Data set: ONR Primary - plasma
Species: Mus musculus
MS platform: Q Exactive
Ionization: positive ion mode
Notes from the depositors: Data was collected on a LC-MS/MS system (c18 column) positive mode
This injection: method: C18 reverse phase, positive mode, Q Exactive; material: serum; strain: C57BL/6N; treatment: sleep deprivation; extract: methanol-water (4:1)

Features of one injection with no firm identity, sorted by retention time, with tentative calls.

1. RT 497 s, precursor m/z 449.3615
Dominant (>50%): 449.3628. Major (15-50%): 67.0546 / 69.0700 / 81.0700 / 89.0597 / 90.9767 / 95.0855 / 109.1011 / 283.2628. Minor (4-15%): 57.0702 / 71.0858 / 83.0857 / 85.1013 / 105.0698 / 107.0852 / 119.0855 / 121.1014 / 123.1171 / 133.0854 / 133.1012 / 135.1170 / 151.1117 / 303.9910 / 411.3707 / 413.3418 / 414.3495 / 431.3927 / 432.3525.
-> Composition C28H49O4+; not identified further. This scan alone may not settle the call.

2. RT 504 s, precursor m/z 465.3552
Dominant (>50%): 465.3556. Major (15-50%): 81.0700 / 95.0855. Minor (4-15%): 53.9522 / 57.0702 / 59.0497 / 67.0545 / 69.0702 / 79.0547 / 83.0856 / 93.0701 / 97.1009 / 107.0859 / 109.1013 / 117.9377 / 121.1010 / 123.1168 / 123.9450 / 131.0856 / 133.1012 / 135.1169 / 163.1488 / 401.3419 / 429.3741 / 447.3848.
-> Ranked ion formulas (unconfirmed): C28H49O5+, score 0.28. Low-mass fragments fit 95.0855 C7H11+, 93.0701 C7H9+, 81.0700 C6H9+.

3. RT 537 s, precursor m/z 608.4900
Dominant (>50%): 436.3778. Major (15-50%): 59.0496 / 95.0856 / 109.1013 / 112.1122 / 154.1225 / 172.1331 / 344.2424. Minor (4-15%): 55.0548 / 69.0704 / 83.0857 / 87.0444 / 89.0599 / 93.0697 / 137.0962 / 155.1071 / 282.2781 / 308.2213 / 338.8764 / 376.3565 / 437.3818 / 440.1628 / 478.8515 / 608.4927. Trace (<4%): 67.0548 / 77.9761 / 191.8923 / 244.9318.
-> Ranked ion formulas (unconfirmed): C36H66NO6+, score 0.36. Low-mass fragments fit 172.1331 C9H18NO2+, 95.0856 C7H11+, 59.0496 C3H7O+.

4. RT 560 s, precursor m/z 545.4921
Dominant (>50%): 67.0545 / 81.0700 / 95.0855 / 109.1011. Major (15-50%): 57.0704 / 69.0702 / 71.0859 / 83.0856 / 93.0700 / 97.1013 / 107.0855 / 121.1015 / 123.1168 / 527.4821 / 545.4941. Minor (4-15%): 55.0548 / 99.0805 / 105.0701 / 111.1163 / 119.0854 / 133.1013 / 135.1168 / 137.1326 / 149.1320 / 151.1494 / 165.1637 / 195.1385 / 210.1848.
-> Main product ions: 109.1011 C8H13+, 95.0855 C7H11+, 81.0700 C6H9+, 67.0545 C5H7+. A weak lead: FA 36:3;O2, C36H66O4, [M+H-H2O]+.

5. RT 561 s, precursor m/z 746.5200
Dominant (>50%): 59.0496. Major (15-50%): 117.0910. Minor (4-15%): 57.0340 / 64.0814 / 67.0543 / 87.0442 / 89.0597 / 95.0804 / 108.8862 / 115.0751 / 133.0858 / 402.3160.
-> Ranked ion formulas (unconfirmed): C43H72NO9+, score 0.80. The first would be C43H71NO9 as [M+H]+. Low-mass fragments fit 117.0910 C6H13O2+, 89.0597 C4H9O2+, 59.0496 C3H7O+.

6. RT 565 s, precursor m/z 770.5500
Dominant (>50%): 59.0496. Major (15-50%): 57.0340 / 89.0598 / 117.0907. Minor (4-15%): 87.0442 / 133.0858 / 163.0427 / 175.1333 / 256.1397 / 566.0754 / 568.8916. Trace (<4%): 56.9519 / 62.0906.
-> Low-mass fragments fit 117.0907 C6H13O2+, 59.0496 C3H7O+, 57.0340 C3H5O+.

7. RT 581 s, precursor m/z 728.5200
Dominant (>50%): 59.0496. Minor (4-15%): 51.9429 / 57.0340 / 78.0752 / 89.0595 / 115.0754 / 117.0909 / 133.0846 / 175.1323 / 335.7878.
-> Ranked ion formulas (unconfirmed): C42H70N3O7+, score 0.22. Low-mass fragments fit 117.0909 C6H13O2+, 59.0496 C3H7O+, 57.0340 C3H5O+.

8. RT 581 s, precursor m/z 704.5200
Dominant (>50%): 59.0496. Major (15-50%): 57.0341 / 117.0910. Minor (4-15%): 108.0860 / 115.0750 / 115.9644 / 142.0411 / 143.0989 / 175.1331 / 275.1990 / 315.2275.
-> Low-mass fragments fit 117.0910 C6H13O2+, 59.0496 C3H7O+, 57.0341 C3H5O+.
